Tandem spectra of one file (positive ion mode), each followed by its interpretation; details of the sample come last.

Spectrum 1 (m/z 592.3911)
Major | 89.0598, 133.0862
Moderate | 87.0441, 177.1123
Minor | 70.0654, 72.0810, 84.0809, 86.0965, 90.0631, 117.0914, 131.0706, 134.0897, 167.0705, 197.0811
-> Ion C26H58NO13+, likely [M+NH4]+ of C26H54O13; structure open. Class: Organooxygen compounds. Retention 2.7 min.
Peak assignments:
  87.0441 C4H7O2+
  89.0598 C4H9O2+
  131.0706 C6H11O3+
  133.0862 C6H13O3+
  167.0705 C9H11O3+
  177.1123 C8H17O4+
Chance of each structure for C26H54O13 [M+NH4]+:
  CCOCCOCCOCCOCCOCCOCCOCCOCCOCCOCCOCCOCCO: 0.16
  OCCOCCOCCOCCOCCOCCCCOCCOCCOCCOCCOCCOCCO: 0.09
  none of these: 0.75

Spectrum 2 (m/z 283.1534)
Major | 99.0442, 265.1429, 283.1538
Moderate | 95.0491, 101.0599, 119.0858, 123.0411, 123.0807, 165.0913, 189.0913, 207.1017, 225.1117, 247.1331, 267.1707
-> Precursor loses H2O to 265.1429, 2 H2O to 247.1331. Fragments with one fitting formula: 165.0913 C10H13O2+, 123.0807 C8H11O+, 119.0858 C9H11+, 101.0599 C5H9O2+, 99.0442 C5H7O2+, 95.0491 C6H7O+. Formula: undetermined. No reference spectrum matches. Retention 2.8 min.

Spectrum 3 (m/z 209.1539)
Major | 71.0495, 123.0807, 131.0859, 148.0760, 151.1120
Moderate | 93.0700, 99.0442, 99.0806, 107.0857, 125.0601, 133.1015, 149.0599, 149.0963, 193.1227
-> Ion C13H21O2+, likely [M+H]+ of C13H20O2; structure open. Retention 2.8 min.
Peak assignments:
  71.0495 C4H7O+
  93.0700 C7H9+
  99.0442 C5H7O2+
  99.0806 C6H11O+
  107.0857 C8H11+
  123.0807 C8H11O+ loss of C5H10O
  125.0601 C7H9O2+ loss of C6H12
  131.0859 C10H11+ loss of C3H10O2
  133.1015 C10H13+ loss of C3H8O2
  149.0963 C10H13O+ loss of C3H8O
  151.1120 C10H15O+ loss of C3H6O
  193.1227 C12H17O2+ loss of CH4

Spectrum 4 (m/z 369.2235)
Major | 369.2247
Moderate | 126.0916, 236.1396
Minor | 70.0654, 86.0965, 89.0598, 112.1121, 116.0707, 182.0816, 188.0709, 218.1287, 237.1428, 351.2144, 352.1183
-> Precursor loses H2O to 351.2144. Fragments with one fitting formula: 126.0916 C7H12NO+, 116.0707 C5H10NO2+, 112.1121 C7H14N+, 89.0598 C4H9O2+, 86.0965 C5H12N+, 70.0654 C4H8N+. Commonly read as 89.0598 (polyethylene glycol unit), 86.0965 (leucine or isoleucine immonium), 70.0654 (proline immonium), though other structures fit. Formula: undetermined. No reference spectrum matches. Retention 2.8 min.

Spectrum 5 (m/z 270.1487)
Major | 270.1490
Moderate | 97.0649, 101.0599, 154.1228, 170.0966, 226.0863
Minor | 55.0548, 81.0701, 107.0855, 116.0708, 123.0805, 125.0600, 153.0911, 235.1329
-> Tentative composition C17H20NO2+. Retention 2.8 min.
Peak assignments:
  55.0548 C4H7+
  81.0701 C6H9+
  97.0649 C6H9O+
  101.0599 C5H9O2+
  107.0855 C8H11+
  116.0708 C5H10NO2+
  123.0805 C8H11O+
  125.0600 C7H9O2+
  153.0911 C9H13O2+
  154.1228 C9H16NO+
  170.0966 C12H12N+
  226.0863 C14H12NO2+ loss of C3H8
  270.1490 C17H20NO2+ (precursor)

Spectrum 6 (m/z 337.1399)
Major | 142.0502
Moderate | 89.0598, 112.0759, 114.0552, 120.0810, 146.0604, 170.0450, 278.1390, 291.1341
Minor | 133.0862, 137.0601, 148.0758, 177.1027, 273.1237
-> Ion C16H21N2O6+, likely [M+H]+ of C16H20N2O6; structure open. A better scan would help confirm this. Retention 2.8 min.
Peak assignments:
  89.0598 C4H9O2+
  112.0759 C6H10NO+
  114.0552 C5H8NO2+
  120.0810 C8H10N+
  133.0862 C6H13O3+
  137.0601 C8H9O2+
  142.0502 C6H8NO3+
  146.0604 C9H8NO+
  148.0758 C9H10NO+
  170.0450 C7H8NO4+
  177.1027 C10H13N2O+
  273.1237 C15H17N2O3+ loss of CH2O2 + H2O
  278.1390 C15H20NO4+ loss of CHNO2
  291.1341 C15H19N2O4+ loss of CH2O2

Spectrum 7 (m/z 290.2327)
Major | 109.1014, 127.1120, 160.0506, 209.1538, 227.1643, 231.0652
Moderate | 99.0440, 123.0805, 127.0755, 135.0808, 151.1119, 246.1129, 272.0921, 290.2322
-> Ion C15H32NO4+, likely [M+NH4]+ of C15H28O4; structure open. Retention 2.8 min.
Peak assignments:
  99.0440 C5H7O2+
  109.1014 C8H13+
  123.0805 C8H11O+
  127.0755 C7H11O2+
  127.1120 C8H15O+
  135.0808 C9H11O+
  151.1119 C10H15O+
  209.1538 C13H21O2+ loss of C2H11NO2
  227.1643 C13H23O3+ loss of C2H9NO
  290.2322 C15H32NO4+ (precursor)

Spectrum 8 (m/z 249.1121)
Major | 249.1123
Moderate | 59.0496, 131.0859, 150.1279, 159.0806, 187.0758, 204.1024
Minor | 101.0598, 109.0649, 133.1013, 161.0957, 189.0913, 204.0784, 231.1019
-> Composition C14H17O4+; not identified further. Retention 2.9 min.
Peak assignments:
  59.0496 C3H7O+
  101.0598 C5H9O2+
  109.0649 C7H9O+
  131.0859 C10H11+
  133.1013 C10H13+
  159.0806 C11H11O+ loss of C3H6O3
  161.0957 C11H13O+ loss of C3H4O3
  187.0758 C12H11O2+ loss of C2H6O2
  189.0913 C12H13O2+ loss of C2H4O2
  204.0784 C12H12O3+•
  231.1019 C14H15O3+ loss of H2O
  249.1123 C14H17O4+ (precursor)

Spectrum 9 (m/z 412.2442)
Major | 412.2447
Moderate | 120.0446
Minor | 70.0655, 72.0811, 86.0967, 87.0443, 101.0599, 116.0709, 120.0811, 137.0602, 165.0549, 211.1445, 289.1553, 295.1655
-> Fragments with one fitting formula: 137.0602 C8H9O2+, 120.0811 C8H10N+, 116.0709 C5H10NO2+, 101.0599 C5H9O2+, 87.0443 C4H7O2+, 86.0967 C5H12N+, 72.0811 C4H10N+, 70.0655 C4H8N+. Commonly read as 120.0811 (phenylalanine immonium), 86.0967 (leucine or isoleucine immonium), 70.0655 (proline immonium), though other structures fit. Formula: undetermined. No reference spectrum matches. Retention 2.9 min.

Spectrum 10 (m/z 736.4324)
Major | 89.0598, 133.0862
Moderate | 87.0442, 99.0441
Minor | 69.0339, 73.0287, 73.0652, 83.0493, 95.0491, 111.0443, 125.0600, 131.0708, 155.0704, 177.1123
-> Ion C32H66NO17+, likely [M+NH4]+ of C32H62O17; structure open. Retention 2.9 min.
Peak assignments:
  69.0339 C4H5O+
  73.0287 C3H5O2+
  73.0652 C4H9O+
  83.0493 C5H7O+
  87.0442 C4H7O2+
  89.0598 C4H9O2+
  95.0491 C6H7O+
  99.0441 C5H7O2+
  111.0443 C6H7O2+
  125.0600 C7H9O2+
  131.0708 C6H11O3+
  133.0862 C6H13O3+
  155.0704 C8H11O3+
  177.1123 C8H17O4+
Chance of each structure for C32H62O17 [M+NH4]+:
  OCCOCCOCCOCCOCCOCCOCCOC1COC2C(OCCOCCOCCOCCOCCOCCO)COC12 (in silico): 0.12
  none of these: 0.88

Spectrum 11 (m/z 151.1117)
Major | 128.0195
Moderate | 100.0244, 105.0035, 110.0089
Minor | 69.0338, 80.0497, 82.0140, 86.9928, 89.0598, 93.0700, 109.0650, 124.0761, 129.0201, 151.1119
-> Composition C10H15O+; not identified further. Some main peaks are unassigned, so the spectrum may be mixed. Retention 2.9 min.

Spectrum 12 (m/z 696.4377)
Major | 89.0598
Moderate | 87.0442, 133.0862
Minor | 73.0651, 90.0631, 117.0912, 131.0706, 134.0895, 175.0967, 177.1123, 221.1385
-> [M+NH4]+ of C30H62O16, probably HO-PEG15-OH, OCCOCCOCCOCCOCCOCCOCCOCCOCCOCCOCCOCCOCCOCCOCCO. Class: Organooxygen compounds. Retention 2.9 min.
Peak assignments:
  87.0442 C4H7O2+
  89.0598 C4H9O2+ (*CCOCCO)
  133.0862 C6H13O3+ (*CCOCCOCCO)
  177.1123 C8H17O4+ (*CCOCCOCCOCCO)
Chance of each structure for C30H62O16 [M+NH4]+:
  HO-PEG15-OH, OCCOCCOCCOCCOCCOCCOCCOCCOCCOCCOCCOCCOCCOCCOCCO: 0.89
  none of these: 0.11

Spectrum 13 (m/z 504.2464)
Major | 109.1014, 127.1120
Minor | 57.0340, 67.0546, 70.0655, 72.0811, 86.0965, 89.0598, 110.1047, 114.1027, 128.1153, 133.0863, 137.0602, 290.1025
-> Fragments with one fitting formula: 127.1120 C8H15O+, 114.1027 C5H12N3+, 109.1014 C8H13+, 89.0598 C4H9O2+, 86.0965 C5H12N+, 72.0811 C4H10N+, 67.0546 C5H7+, 57.0340 C3H5O+. Formula: undetermined. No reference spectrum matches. Retention 2.9 min.

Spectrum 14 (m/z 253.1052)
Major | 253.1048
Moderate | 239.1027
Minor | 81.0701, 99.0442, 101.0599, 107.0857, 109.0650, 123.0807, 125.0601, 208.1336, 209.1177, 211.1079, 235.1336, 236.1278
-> Tentative composition C11H18NaO5+. The call may need more than this one scan. Retention 2.9 min.
Peak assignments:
  81.0701 C6H9+
  99.0442 C5H7O2+
  101.0599 C5H9O2+
  107.0857 C8H11+
  109.0650 C7H9O+
  123.0807 C8H11O+
  125.0601 C7H9O2+
  253.1048 C11H18NaO5+ (precursor)

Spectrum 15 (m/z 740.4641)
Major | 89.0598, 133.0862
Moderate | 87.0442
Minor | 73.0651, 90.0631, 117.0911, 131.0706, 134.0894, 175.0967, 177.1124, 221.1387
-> [M+NH4]+ of C32H66O17, probably HO-PEG16-OH, OCCOCCOCCOCCOCCOCCOCCOCCOCCOCCOCCOCCOCCOCCOCCOCCO. Class: Organooxygen compounds. Retention 2.9 min.
Peak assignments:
  87.0442 C4H7O2+
  89.0598 C4H9O2+ (*CCOCCO)
  131.0706 C6H11O3+
  133.0862 C6H13O3+ (*CCOCCOCCO)
  177.1124 C8H17O4+ (*CCOCCOCCOCCO)
Chance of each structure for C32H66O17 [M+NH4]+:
  HO-PEG16-OH, OCCOCCOCCOCCOCCOCCOCCOCCOCCOCCOCCOCCOCCOCCOCCOCCO: 0.84
  none of these: 0.16

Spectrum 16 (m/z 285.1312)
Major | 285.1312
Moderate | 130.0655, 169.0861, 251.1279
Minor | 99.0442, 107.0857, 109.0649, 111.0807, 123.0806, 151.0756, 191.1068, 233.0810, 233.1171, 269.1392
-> Composition C12H22NaO6+; not identified further. This ion alone may not settle the call. Retention 2.9 min.

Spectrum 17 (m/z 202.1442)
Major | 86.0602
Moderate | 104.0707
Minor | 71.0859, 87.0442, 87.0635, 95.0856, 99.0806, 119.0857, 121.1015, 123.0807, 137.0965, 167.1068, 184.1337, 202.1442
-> Tentatively GABA-C6:0, CCCCCC(=O)NCCCC(=O)O or a related isomer (C10H19NO3, [M+H]+). This structure is predicted, not taken from a compound database. Class: Carboxylic acids and derivatives. Retention 3.0 min.
Peak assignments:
  71.0859 C5H11+
  86.0602 C4H8NO+
  87.0442 C4H7O2+
  95.0856 C7H11+
  99.0806 C6H11O+
  104.0707 C4H10NO2+ loss of C6H10O
  119.0857 C9H11+ loss of CH9NO3
  123.0807 C8H11O+ loss of C2H9NO2
  137.0965 C9H13O+ loss of CH7NO2
  167.1068 C10H15O2+ loss of H2O + NH3
  184.1337 C10H18NO2+ loss of H2O
  202.1442 C10H20NO3+ (precursor)
Chance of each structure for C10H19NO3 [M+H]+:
  GABA-C6:0, CCCCCC(=O)NCCCC(=O)O (in silico): 0.63
  4-(3-methylpentanoylamino)butanoic acid, CCC(C)CC(=O)NCCCC(=O)O: 0.04
  none of these: 0.33

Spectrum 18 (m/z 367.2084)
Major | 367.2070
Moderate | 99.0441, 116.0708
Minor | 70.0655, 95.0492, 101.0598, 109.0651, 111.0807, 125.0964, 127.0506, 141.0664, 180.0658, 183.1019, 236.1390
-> Fragments with one fitting formula: 141.0664 C6H9N2O2+, 127.0506 C5H7N2O2+, 125.0964 C8H13O+, 116.0708 C5H10NO2+, 111.0807 C7H11O+, 109.0651 C7H9O+, 101.0598 C5H9O2+, 99.0441 C5H7O2+, 95.0492 C6H7O+, 70.0655 C4H8N+. Commonly read as 70.0655 (proline immonium), though other structures fit. Candidate ion formulas, none certain: C16H27N6O4+, score 0.48. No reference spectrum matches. Retention 3.0 min.

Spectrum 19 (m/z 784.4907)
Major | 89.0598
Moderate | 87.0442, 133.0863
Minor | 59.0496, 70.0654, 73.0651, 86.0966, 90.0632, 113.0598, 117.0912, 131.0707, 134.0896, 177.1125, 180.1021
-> [M+NH4]+ of C34H70O18, probably HO-PEG17-OH, OCCOCCOCCOCCOCCOCCOCCOCCOCCOCCOCCOCCOCCOCCOCCOCCOCCO. Class: Organooxygen compounds. Retention 3.0 min.
Peak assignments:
  87.0442 C4H7O2+
  89.0598 C4H9O2+ (*CCOCCO)
  131.0707 C6H11O3+
  133.0863 C6H13O3+ (*CCOCCOCCO)
  177.1125 C8H17O4+ (*CCOCCOCCOCCO)
Chance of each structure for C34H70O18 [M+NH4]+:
  HO-PEG17-OH, OCCOCCOCCOCCOCCOCCOCCOCCOCCOCCOCCOCCOCCOCCOCCOCCOCCO: 0.87
  none of these: 0.13

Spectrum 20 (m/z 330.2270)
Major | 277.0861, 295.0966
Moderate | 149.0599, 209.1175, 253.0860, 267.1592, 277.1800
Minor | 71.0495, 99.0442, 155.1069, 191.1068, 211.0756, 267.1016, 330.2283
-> Ion C17H32NO5+, likely [M+NH4]+ of C17H28O5; structure open. Some main peaks are unassigned, so the spectrum may be mixed. Retention 3.0 min.

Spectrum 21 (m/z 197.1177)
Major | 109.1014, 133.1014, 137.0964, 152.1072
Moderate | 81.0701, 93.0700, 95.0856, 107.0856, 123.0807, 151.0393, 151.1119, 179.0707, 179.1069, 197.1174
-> Precursor loses H2O to 179.1069, CH2O2 to 151.1119, C2H4O2 to 137.0964, CH2O2 + H2O to 133.1014. Fragments with one fitting formula: 152.1072 C9H14NO+, 151.1119 C10H15O+, 137.0964 C9H13O+, 133.1014 C10H13+, 123.0807 C8H11O+, 109.1014 C8H13+, 107.0856 C8H11+, 95.0856 C7H11+, 93.0700 C7H9+, 81.0701 C6H9+. Formula: undetermined. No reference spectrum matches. Retention 3.0 min.

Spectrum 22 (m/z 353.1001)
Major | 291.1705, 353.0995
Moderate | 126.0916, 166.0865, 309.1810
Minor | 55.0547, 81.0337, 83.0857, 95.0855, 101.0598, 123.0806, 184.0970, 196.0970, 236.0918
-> Fragments with one fitting formula: 166.0865 C9H12NO2+, 126.0916 C7H12NO+, 123.0806 C8H11O+, 101.0598 C5H9O2+, 95.0855 C7H11+, 83.0857 C6H11+, 81.0337 C5H5O+, 55.0547 C4H7+. Formula: undetermined. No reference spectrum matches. Retention 3.0 min.

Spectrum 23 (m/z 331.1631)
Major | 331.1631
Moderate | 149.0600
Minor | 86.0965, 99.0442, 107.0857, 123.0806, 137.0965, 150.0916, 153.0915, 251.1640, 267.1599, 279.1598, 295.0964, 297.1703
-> Tentative composition C16H24N2NaO4+. This ion alone may not settle the call. Retention 3.0 min.
Peak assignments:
  86.0965 C5H12N+
  99.0442 C5H7O2+
  107.0857 C8H11+
  123.0806 C8H11O+
  137.0965 C9H13O+
  149.0600 C9H9O2+
  150.0916 C9H12NO+
  153.0915 C9H13O2+
  251.1640 C15H23O3+ loss of CHN2NaO
  267.1599 C15H23O4+ loss of CHN2Na
  279.1598 C16H23O4+ loss of HN2Na
  331.1631 C16H24N2NaO4+ (precursor)

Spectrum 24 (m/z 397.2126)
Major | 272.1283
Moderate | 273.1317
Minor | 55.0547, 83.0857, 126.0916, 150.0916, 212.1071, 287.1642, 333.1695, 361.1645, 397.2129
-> Tentative composition C23H29N2O4+. Retention 3.1 min.
Peak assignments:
  55.0547 C4H7+
  83.0857 C6H11+
  126.0916 C7H12NO+
  272.1283 C16H18NO3+
  397.2129 C23H29N2O4+ (precursor)

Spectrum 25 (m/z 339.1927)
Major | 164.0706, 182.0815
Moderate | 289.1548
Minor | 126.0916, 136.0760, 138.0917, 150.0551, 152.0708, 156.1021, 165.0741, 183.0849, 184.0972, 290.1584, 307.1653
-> Fragments with one fitting formula: 152.0708 C8H10NO2+, 136.0760 C8H10NO+, 126.0916 C7H12NO+. Formula: undetermined. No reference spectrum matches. Retention 3.1 min.

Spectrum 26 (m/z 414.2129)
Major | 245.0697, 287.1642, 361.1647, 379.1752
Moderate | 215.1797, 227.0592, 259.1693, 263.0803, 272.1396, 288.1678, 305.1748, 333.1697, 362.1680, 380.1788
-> Ion C20H32NO8+, likely [M+NH4]+ of C20H28O8; structure open. Retention 3.1 min.
Peak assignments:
  215.1797 C16H23+
  259.1693 C17H23O2+
  287.1642 C18H23O3+
  305.1748 C18H25O4+
  333.1697 C19H25O5+ loss of CH7NO3
  361.1647 C20H25O6+ loss of 2 H2O + NH3
  379.1752 C20H27O7+ loss of H2O + NH3

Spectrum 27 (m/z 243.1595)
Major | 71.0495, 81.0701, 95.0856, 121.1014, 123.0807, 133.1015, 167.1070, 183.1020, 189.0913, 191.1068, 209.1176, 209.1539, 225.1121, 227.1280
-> Fragments with one fitting formula: 167.1070 C10H15O2+, 123.0807 C8H11O+, 121.1014 C9H13+, 95.0856 C7H11+, 81.0701 C6H9+, 71.0495 C4H7O+. Formula: undetermined. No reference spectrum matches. Retention 3.1 min.

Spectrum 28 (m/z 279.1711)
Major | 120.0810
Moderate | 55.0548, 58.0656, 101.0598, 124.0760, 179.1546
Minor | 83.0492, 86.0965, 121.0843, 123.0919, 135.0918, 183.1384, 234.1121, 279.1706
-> Tentative composition C15H23N2O3+. Class: Carboxylic acids and derivatives. Retention 3.1 min.
Peak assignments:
  55.0548 C4H7+
  58.0656 C3H8N+
  83.0492 C5H7O+
  86.0965 C5H12N+
  101.0598 C5H9O2+
  120.0810 C8H10N+
  123.0919 C7H11N2+
  124.0760 C7H10NO+
  135.0918 C8H11N2+
  179.1546 C11H19N2+
  183.1384 C11H19O2+ loss of C4H4N2O
  234.1121 C13H16NO3+ loss of C2H7N
  279.1706 C15H23N2O3+ (precursor)

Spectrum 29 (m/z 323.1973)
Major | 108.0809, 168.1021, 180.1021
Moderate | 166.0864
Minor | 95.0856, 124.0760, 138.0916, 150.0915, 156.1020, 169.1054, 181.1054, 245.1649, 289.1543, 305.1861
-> Tentative composition C17H27N2O4+. Retention 3.1 min.
Peak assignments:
  95.0856 C7H11+
  108.0809 C7H10N+
  124.0760 C7H10NO+
  138.0916 C8H12NO+
  150.0915 C9H12NO+
  156.1020 C8H14NO2+
  166.0864 C9H12NO2+
  168.1021 C9H14NO2+
  180.1021 C10H14NO2+
  245.1649 C15H21N2O+ loss of C2H6O3
  289.1543 C16H21N2O3+ loss of CH6O
  305.1861 C17H25N2O3+ loss of H2O

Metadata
Organism or sample type: Homo sapiens
Acquired on: Q Exactive
Study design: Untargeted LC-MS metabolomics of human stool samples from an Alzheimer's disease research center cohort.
Run details: material: stool
Project: U19 Stanford ADRC Samples
